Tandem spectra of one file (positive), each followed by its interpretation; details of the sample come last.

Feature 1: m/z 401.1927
150.0287 (21), 203.0677 (43, C10H12NaO3+), 206.0913 (999), 373.1985 (107, C20H30NaO5+), 383.1825 (45, C21H28NaO5+), 401.1932 (554, precursor)
Assignment: C21H30NaO6+; most likely C21H30O6 as [M+Na]+. No structure assigned. Estimated probability 0.72. RT = 319 s.
Candidates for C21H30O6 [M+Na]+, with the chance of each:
- COC1(CC=C(C)CCC=C2CCC(C(C)(C)O)OC2=O)OC(=O)C=C1C: 0.17
- none of these: 0.83

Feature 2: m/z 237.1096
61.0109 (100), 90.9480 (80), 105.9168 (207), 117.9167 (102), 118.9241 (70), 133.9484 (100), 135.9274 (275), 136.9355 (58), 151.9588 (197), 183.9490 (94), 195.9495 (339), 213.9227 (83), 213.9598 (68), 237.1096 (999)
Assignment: Reads as inorganic or metal-containing ion. Estimated probability 0.80. RT = 114 s

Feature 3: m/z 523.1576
78.9306 (22), 169.0475 (26), 189.0521 (999, C9H10NaO3+), 215.0600 (148), 215.0850 (61, C17H11+), 296.1013 (239, C16H17NaO4+•), 377.0955 (31), 456.3650 (24), 518.5337 (28)
Assignment: [M+Na]+ of C26H28O10; a weak lead is Baohuoside II, CC(C)=CCc1c(O)cc(O)c2c(=O)c(OC3OC(C)C(O)C(O)C3O)c(-c3ccc(O)cc3)oc12 or something close to it. Another ion of the same compound would help confirm this. Estimated probability 0.68. RT = 306 s

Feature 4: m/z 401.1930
203.0680 (49, C10H12NaO3+), 206.0913 (999), 373.1980 (104, C20H30NaO5+), 383.1810 (49), 401.1932 (527, precursor)
Assignment: C21H30NaO6+; most likely C21H30O6 as [M+Na]+. No structure assigned. Estimated probability 0.72. RT = 325 s.
Candidates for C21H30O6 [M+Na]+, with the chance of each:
- COC1(CC=C(C)CCC=C2CCC(C(C)(C)O)OC2=O)OC(=O)C=C1C: 0.17
- none of these: 0.83

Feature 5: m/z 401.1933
165.0541 (28), 203.0676 (48, C10H12NaO3+), 206.0911 (999), 373.1973 (112, C20H30NaO5+), 383.1815 (37), 401.1926 (591, precursor)
Assignment: C21H30NaO6+; most likely C21H30O6 as [M+Na]+. No structure assigned. Estimated probability 0.72. RT = 318 s.
Candidates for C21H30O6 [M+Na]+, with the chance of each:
- COC1(CC=C(C)CCC=C2CCC(C(C)(C)O)OC2=O)OC(=O)C=C1C: 0.17
- none of these: 0.83

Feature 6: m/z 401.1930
135.0053 (21), 150.0287 (22), 203.0677 (44, C10H12NaO3+), 206.0913 (999), 357.2047 (21), 373.1984 (129, C20H30NaO5+), 383.1835 (53, C21H28NaO5+), 401.1933 (548, precursor)
Assignment: C21H30NaO6+; most likely C21H30O6 as [M+Na]+. No structure assigned. Estimated probability 0.72. RT = 321 s.
Candidates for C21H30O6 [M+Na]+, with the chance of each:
- COC1(CC=C(C)CCC=C2CCC(C(C)(C)O)OC2=O)OC(=O)C=C1C: 0.17
- none of these: 0.83

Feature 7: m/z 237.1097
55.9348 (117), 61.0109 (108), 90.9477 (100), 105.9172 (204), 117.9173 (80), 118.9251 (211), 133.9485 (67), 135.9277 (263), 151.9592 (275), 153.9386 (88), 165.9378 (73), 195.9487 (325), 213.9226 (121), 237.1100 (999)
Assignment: Reads as inorganic or metal-containing ion. Estimated probability 0.80. RT = 122 s

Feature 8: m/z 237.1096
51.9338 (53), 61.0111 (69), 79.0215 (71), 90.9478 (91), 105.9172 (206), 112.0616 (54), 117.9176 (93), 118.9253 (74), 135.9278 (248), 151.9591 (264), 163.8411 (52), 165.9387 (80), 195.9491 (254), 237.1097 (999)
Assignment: Reads as inorganic or metal-containing ion. Estimated probability 0.80. RT = 121 s

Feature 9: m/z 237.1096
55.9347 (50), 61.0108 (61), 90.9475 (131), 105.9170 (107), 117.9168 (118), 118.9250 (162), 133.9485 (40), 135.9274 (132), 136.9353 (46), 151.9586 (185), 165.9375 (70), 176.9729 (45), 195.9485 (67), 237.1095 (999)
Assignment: Reads as inorganic or metal-containing ion. Estimated probability 0.80. RT = 111 s

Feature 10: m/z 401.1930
203.0688 (45), 206.0913 (999), 373.1981 (101, C20H30NaO5+), 383.1819 (50, C21H28NaO5+), 401.1929 (560, precursor)
Assignment: C21H30NaO6+; most likely C21H30O6 as [M+Na]+. No structure assigned. Estimated probability 0.72. RT = 326 s.
Candidates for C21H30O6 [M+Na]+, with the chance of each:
- COC1(CC=C(C)CCC=C2CCC(C(C)(C)O)OC2=O)OC(=O)C=C1C: 0.17
- none of these: 0.83

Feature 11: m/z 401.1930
135.0048 (22), 203.0679 (46, C10H12NaO3+), 206.0913 (999), 357.2056 (23), 373.1982 (116, C20H30NaO5+), 383.1828 (52, C21H28NaO5+), 401.1932 (593, precursor)
Assignment: C21H30NaO6+; most likely C21H30O6 as [M+Na]+. No structure assigned. Estimated probability 0.72. RT = 324 s.
Candidates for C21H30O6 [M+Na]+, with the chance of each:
- COC1(CC=C(C)CCC=C2CCC(C(C)(C)O)OC2=O)OC(=O)C=C1C: 0.17
- none of these: 0.83

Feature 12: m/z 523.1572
69.0056 (37), 189.0522 (999, C9H10NaO3+), 215.0616 (264), 215.0885 (82, C8H16NaO5+), 296.1008 (320, C16H17NaO4+•), 304.2649 (43), 376.0921 (39), 377.0965 (58), 442.7027 (44)
Assignment: [M+Na]+ of C26H28O10; a weak lead is Baohuoside II, CC(C)=CCc1c(O)cc(O)c2c(=O)c(OC3OC(C)C(O)C(O)C3O)c(-c3ccc(O)cc3)oc12 or something close to it. Likely class: Flavonoids. Another ion of the same compound would help confirm this. Estimated probability 0.53. RT = 305 s

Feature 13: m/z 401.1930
135.0052 (22), 150.0287 (22), 203.0680 (50, C10H12NaO3+), 206.0913 (999), 373.1985 (111, C20H30NaO5+), 383.1832 (52, C21H28NaO5+), 401.1932 (602, precursor)
Assignment: C21H30NaO6+; most likely C21H30O6 as [M+Na]+. No structure assigned. Estimated probability 0.72. RT = 322 s.
Candidates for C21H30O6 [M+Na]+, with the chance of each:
- COC1(CC=C(C)CCC=C2CCC(C(C)(C)O)OC2=O)OC(=O)C=C1C: 0.17
- none of these: 0.83

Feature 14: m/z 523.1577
52.0178 (35), 57.8936 (36), 169.0466 (51, C6H10NaO4+), 189.0522 (999, C9H10NaO3+), 215.0788 (282), 296.1029 (205), 304.2532 (81), 377.1009 (71, C22H17O6+)
Assignment: [M+Na]+ of C26H28O10; a weak lead is Baohuoside II, CC(C)=CCc1c(O)cc(O)c2c(=O)c(OC3OC(C)C(O)C(O)C3O)c(-c3ccc(O)cc3)oc12 or something close to it. Another ion of the same compound would help confirm this. Estimated probability 0.67. RT = 307 s

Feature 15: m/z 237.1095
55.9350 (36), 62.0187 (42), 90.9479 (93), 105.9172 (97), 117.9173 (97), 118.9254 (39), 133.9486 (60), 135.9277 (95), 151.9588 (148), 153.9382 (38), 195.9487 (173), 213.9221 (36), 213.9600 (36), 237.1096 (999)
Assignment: Reads as inorganic or metal-containing ion. Estimated probability 0.80. RT = 112 s

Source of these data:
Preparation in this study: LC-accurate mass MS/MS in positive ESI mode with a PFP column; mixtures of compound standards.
Sample: run type: standard; method: positive ESI, PFP column; material: mixture of reference compounds (metabolites and exposome chemicals)
Study: 2022 CASMI Contest - Raw Data
